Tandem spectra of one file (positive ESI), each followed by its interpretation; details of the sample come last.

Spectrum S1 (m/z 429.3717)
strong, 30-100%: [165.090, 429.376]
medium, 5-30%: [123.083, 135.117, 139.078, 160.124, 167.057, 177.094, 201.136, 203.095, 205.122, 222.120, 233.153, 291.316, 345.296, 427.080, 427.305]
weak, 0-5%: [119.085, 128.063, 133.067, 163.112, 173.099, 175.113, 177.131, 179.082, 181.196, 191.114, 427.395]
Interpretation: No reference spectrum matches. No formula scored well. By mass alone: 163.112 C11H15O+, 135.117 C10H15+. It comes off at 547 s.

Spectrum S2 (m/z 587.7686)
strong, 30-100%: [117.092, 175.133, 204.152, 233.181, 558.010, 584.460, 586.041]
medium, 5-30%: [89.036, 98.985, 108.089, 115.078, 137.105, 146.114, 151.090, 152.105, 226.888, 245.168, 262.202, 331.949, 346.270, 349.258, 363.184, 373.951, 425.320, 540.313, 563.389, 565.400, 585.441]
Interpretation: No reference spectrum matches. No formula scored well. It comes off at 551 s.

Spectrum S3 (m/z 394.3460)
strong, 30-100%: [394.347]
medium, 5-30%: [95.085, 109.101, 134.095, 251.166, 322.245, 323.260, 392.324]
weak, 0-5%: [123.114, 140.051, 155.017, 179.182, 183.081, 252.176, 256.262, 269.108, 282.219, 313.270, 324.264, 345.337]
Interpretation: Ion formula C28H44N+; adduct and structure open. A better scan would help confirm this. It comes off at 545 s.

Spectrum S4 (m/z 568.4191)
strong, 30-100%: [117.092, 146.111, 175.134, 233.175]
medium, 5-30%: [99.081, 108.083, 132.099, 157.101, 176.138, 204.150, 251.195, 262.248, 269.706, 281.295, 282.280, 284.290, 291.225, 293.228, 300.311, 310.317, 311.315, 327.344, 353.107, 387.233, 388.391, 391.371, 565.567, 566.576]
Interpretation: Tentative composition C32H58NO7+. A better scan would help confirm this. It comes off at 540 s.

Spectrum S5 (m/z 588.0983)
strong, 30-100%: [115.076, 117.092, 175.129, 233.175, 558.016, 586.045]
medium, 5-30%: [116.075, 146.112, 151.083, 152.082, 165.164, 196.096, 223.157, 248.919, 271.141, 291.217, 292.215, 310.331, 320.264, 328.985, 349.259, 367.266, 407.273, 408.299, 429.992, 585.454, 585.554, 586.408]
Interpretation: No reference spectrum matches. No formula scored well. By mass alone: 165.164 C12H21+, 115.076 C6H11O2+. It comes off at 550 s.

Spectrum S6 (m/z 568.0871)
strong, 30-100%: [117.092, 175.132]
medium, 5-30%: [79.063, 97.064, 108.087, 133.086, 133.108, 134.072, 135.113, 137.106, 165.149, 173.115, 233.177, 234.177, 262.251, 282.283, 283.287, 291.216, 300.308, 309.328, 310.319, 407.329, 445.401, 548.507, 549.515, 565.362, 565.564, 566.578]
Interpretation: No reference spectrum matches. No formula scored well. It comes off at 541 s.

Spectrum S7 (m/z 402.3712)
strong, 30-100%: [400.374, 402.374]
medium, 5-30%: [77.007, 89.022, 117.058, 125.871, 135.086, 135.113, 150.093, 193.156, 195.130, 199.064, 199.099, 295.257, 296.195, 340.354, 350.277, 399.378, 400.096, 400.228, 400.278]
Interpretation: Tentative composition C27H48NO+. A better scan would help confirm this. It comes off at 548 s.

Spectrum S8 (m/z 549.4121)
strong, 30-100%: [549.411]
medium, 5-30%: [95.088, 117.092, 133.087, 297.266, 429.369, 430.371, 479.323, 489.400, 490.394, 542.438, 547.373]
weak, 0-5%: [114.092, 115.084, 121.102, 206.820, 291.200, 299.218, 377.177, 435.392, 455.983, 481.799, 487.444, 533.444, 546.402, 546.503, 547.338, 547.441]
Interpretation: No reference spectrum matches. No formula scored well. By mass alone: 114.092 C6H12NO+. It comes off at 540 s.

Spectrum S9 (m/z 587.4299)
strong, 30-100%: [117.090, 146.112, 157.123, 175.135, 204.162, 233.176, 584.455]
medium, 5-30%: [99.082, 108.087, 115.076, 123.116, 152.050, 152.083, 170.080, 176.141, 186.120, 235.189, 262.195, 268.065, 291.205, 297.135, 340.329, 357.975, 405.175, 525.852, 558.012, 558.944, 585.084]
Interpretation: Tentative composition C36H59O6+. A better scan would help confirm this. It comes off at 550 s.

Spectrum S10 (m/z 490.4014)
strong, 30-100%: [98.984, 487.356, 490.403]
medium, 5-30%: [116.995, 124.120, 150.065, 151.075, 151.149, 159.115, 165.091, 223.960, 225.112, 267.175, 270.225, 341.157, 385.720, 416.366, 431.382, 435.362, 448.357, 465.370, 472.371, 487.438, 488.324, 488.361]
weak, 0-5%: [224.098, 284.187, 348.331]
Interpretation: Tentative composition C27H57NO4P+. It comes off at 551 s.

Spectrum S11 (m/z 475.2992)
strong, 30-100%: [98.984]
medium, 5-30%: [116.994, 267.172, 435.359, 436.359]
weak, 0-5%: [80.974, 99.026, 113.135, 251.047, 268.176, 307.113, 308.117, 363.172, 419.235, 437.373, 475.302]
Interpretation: Tentative composition C28H44O4P+. A better scan would help confirm this. It comes off at 543 s.
Fragment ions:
m/z 475.302 precursor
m/z 267.172 C12H28O4P+
m/z 98.984 H4O4P+

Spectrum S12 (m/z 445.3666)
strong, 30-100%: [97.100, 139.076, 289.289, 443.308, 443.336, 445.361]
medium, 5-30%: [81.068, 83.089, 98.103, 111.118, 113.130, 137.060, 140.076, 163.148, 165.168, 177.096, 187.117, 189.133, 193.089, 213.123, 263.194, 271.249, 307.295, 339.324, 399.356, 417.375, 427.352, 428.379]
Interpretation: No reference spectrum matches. No formula scored well. By mass alone: 163.148 C12H19+, 137.060 C8H9O2+, 97.100 C7H13+. It comes off at 543 s.

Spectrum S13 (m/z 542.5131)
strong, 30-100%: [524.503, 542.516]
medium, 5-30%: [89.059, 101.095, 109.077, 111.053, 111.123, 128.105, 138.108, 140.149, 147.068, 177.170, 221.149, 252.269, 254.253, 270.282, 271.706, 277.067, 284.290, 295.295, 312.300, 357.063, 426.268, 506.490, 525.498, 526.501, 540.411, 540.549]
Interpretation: Ion formula C33H68NO4+; adduct and structure open. A better scan would help confirm this. It comes off at 542 s.

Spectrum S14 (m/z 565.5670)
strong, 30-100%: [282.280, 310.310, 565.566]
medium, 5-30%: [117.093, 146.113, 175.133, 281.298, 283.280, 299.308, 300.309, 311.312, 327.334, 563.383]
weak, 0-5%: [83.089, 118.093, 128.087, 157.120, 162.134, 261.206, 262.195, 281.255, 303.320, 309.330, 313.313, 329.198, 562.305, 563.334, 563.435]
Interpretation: Ion formula C36H73N2O2+; adduct and structure open. A better scan would help confirm this. It comes off at 546 s.

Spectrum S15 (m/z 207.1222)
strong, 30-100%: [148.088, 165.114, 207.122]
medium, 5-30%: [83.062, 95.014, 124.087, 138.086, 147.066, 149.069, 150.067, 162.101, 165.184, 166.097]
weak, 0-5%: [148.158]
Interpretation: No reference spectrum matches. No formula scored well. Precursor loses CH3NO to 162.101. By mass alone: 166.097 C8H12N3O+, 147.066 C7H7N4+, 124.087 C6H10N3+. It comes off at 548 s.

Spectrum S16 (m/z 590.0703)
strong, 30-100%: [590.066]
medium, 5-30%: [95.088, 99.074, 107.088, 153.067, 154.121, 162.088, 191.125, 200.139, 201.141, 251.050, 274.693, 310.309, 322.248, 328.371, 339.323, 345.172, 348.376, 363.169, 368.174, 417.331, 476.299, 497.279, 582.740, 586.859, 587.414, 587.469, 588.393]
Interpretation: Likely inorganic or metal-containing ion. A better scan would help confirm this. It comes off at 543 s.

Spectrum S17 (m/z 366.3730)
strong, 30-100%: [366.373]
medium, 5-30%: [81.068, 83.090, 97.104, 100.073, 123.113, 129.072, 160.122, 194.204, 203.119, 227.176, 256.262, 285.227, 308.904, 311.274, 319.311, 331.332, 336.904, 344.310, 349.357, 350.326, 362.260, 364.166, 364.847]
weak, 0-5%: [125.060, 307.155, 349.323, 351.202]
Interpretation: Ion formula C24H48NO+; adduct and structure open. A better scan would help confirm this. It comes off at 539 s.

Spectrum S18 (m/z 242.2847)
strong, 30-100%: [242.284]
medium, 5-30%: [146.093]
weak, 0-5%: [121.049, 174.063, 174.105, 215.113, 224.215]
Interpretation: Tentative composition C16H36N+. It comes off at 546 s.

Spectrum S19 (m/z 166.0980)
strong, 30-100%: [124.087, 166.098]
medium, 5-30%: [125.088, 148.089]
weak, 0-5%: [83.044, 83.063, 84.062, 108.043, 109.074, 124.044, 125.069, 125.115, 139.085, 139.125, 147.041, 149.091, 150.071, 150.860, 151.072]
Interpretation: C8H12N3O+; most likely C8H11N3O as [M+H]+. No structure assigned. A better scan would help confirm this. It comes off at 546 s.
Fragment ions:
m/z 166.098 precursor
m/z 124.087 C6H10N3+

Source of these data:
Species: Homo sapiens
MS platform: maXis
Study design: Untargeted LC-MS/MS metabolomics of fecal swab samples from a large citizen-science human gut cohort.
Material: feces
Clinical group: unhealthy (not otherwise specified)
Extract: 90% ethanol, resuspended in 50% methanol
Dataset: AmericanGut3K dataset
Tags: Fecal
